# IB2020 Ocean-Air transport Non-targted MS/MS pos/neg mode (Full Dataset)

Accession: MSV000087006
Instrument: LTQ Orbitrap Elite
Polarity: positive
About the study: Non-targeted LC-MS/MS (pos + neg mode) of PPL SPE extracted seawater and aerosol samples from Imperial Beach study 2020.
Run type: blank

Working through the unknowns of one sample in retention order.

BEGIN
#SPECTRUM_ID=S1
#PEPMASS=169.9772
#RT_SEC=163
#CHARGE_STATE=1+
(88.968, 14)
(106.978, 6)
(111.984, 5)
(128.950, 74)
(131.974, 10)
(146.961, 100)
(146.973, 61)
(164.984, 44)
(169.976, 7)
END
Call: Reads as inorganic or metal-containing ion.

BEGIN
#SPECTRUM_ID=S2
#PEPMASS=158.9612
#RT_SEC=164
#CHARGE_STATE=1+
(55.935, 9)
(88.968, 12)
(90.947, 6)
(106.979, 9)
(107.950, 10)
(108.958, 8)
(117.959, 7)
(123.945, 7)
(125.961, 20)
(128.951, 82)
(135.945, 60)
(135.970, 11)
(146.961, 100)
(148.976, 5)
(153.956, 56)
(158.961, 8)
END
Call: Reads as inorganic or metal-containing ion.

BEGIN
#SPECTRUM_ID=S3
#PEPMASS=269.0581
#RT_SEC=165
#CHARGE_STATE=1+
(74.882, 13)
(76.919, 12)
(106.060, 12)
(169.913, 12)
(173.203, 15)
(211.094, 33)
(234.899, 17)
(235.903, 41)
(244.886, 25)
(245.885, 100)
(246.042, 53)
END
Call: Reads as inorganic or metal-containing ion.

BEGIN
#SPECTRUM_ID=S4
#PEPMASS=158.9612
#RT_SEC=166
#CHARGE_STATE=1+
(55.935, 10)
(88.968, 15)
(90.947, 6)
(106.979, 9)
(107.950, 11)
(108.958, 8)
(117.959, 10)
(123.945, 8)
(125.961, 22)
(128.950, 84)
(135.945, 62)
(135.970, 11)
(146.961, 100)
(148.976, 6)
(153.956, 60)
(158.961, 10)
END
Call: Reads as inorganic or metal-containing ion.

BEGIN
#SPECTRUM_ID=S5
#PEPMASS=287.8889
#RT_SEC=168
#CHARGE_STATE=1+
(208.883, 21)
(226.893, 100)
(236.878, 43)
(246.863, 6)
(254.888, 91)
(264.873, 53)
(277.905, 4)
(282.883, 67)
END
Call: Reads as inorganic or metal-containing ion.

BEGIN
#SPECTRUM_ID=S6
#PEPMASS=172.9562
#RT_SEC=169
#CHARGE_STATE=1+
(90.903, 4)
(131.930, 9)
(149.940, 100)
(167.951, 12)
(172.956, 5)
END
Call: Reads as inorganic or metal-containing ion.

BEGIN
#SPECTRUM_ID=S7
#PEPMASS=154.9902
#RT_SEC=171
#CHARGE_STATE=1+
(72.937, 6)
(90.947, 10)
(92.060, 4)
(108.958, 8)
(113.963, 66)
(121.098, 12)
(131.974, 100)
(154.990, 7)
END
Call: Reads as inorganic or metal-containing ion.

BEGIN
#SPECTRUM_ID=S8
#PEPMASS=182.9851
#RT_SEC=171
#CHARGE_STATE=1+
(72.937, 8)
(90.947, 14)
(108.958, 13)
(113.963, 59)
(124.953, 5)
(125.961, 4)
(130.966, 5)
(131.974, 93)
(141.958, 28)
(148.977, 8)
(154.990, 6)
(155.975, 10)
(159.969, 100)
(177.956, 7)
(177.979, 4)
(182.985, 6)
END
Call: Reads as inorganic or metal-containing ion.

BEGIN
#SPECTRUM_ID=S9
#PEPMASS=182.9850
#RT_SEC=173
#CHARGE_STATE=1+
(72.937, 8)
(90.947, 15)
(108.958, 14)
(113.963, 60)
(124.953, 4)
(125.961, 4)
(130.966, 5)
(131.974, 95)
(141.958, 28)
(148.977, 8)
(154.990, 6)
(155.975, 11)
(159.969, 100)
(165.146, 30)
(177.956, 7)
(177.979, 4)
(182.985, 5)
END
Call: Reads as inorganic or metal-containing ion.

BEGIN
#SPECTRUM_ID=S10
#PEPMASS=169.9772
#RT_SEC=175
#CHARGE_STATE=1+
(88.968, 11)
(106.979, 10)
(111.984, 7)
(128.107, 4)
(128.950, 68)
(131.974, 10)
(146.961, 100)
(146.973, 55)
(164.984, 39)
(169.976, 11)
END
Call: Reads as inorganic or metal-containing ion.

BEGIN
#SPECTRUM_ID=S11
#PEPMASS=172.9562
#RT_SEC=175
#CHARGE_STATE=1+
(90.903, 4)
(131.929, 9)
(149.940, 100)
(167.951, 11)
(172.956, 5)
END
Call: Reads as inorganic or metal-containing ion.

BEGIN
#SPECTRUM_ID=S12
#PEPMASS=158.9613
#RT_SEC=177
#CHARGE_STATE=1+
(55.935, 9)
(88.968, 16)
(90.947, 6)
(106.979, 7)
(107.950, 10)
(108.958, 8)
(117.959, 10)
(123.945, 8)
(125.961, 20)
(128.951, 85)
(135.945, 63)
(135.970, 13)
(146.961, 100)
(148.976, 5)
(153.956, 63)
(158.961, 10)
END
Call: Reads as inorganic or metal-containing ion.

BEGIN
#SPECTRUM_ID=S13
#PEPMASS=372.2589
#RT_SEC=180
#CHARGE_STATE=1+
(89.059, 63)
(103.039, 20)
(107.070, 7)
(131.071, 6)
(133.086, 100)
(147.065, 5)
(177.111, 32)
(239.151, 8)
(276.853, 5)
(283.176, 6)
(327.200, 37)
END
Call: Ion C16H38NO8+, likely [M+NH4]+ of C16H34O8; structure open. Class: Organooxygen compounds.
Peak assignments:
  89.059 = C4H9O2+
  103.039 = C4H7O3+
  107.070 = C4H11O3+
  133.086 = C6H13O3+
  147.065 = C6H11O4+
  177.111 = C8H17O4+
  327.200 = C14H31O8+
Candidates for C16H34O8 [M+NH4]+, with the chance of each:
  0.30 CCOCCOCCOCCOCCOCCOCCOCCO
  0.05 CCC(O)COCCOCCOCCOCCOCCOCCO
  0.65 other

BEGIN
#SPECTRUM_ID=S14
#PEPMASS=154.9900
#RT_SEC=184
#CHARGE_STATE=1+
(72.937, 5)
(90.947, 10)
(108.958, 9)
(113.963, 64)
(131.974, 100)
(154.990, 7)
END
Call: Reads as inorganic or metal-containing ion.

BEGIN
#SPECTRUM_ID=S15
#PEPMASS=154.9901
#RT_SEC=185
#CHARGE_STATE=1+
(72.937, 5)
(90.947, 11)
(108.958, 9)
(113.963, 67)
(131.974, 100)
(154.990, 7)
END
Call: Reads as inorganic or metal-containing ion.

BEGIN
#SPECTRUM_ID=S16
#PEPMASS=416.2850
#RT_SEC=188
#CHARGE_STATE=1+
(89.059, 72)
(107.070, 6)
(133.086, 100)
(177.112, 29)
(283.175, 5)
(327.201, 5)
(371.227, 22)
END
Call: Ion C18H42NO9+, likely [M+NH4]+ of C18H38O9; structure open. Class: Organooxygen compounds.
Peak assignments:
  89.059 = C4H9O2+
  107.070 = C4H11O3+
  133.086 = C6H13O3+
  177.112 = C8H17O4+
  283.175 = C12H27O7+
  327.201 = C14H31O8+
  371.227 = C16H35O9+
Candidates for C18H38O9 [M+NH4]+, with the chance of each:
  0.41 3,6,9,12,15,18,21,24-octaoxahexacosan-1-ol, CCOCCOCCOCCOCCOCCOCCOCCOCCO
  0.59 other

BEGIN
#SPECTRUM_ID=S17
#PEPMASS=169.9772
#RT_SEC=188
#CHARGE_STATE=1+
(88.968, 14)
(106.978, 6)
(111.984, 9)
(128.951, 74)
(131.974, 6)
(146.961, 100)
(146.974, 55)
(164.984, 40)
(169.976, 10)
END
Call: Reads as inorganic or metal-containing ion.

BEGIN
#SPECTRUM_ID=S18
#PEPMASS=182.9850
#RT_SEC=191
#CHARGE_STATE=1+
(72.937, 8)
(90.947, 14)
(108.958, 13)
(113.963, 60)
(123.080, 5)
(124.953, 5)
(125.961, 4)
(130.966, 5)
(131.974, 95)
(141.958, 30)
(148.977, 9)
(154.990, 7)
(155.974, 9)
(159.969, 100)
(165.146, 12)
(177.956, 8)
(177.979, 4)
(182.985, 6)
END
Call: Reads as inorganic or metal-containing ion.

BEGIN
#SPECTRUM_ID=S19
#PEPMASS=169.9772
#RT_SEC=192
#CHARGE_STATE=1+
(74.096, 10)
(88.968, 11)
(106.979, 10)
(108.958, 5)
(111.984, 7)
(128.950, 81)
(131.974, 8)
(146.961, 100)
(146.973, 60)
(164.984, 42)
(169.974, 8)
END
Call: Reads as inorganic or metal-containing ion.

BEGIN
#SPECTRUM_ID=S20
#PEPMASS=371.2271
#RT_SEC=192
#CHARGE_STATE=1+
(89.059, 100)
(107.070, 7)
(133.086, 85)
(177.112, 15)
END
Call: [M+H]+ of C16H34O9; best candidate, uncertain: Octaethylene glycol, OCCOCCOCCOCCOCCOCCOCCOCCO. Class: Organooxygen compounds.
Peak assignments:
  89.059 = C4H9O2+
  107.070 = C4H11O3+
  133.086 = C6H13O3+
  177.112 = C8H17O4+
Candidates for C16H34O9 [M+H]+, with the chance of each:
  0.57 Octaethylene glycol, OCCOCCOCCOCCOCCOCCOCCOCCO
  0.43 other

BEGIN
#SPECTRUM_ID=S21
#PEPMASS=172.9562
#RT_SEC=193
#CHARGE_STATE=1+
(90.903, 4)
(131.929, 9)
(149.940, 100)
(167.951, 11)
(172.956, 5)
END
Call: Reads as inorganic or metal-containing ion.

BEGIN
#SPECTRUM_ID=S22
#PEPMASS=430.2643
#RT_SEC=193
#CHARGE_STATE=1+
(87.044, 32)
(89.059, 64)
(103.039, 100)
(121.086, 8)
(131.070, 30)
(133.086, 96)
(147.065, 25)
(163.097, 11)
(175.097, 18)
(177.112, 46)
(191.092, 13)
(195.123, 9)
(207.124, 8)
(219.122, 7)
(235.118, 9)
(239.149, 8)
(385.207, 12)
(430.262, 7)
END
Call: [M+NH4]+ of C18H36O10; best candidate, uncertain: CCOC(=O)COCCOCCOCCOCCOCCOCCOCCO. Class: Carboxylic acids and derivatives.
Peak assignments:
  87.044 = C4H7O2+
  89.059 = C4H9O2+
  103.039 = C4H7O3+
  121.086 = C5H13O3+
  131.070 = C6H11O3+
  133.086 = C6H13O3+
  147.065 = C6H11O4+
  163.097 = C7H15O4+
  175.097 = C8H15O4+
  177.112 = C8H17O4+
  191.092 = C8H15O5+
  195.123 = C8H19O5+
  219.122 = C10H19O5+
  235.118 = C10H19O6+
  239.149 = C10H23O6+
  385.207 = C16H33O10+
  430.262 = C18H40NO10+ (precursor)
Candidates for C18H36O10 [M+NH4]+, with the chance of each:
  0.68 CCOC(=O)COCCOCCOCCOCCOCCOCCOCCO
  0.05 COC(=O)CCOCCOCCOCCOCCOCCOCCOCCO
  0.27 other

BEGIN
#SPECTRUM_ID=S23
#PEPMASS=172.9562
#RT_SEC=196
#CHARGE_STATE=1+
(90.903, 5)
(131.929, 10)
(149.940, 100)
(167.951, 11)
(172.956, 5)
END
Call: Reads as inorganic or metal-containing ion.

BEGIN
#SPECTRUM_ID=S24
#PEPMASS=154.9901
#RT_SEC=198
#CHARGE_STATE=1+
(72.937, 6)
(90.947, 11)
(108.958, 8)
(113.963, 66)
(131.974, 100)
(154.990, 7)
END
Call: Reads as inorganic or metal-containing ion.

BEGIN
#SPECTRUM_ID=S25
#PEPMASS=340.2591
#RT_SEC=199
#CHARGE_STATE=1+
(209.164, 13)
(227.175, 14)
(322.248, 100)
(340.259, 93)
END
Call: [M+H]+ of C18H33N3O3, probably O=C1CCCCCNC(=O)CCCCCNC(=O)CCCCCN1. Class: Lactams.
Peak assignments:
  209.164 = C12H21N2O+
  227.175 = C12H23N2O2+
  322.248 = C18H32N3O2+
  340.259 = C18H34N3O3+ (precursor)
Candidates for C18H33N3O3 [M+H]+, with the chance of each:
  0.75 O=C1CCCCCNC(=O)CCCCCNC(=O)CCCCCN1
  0.25 other
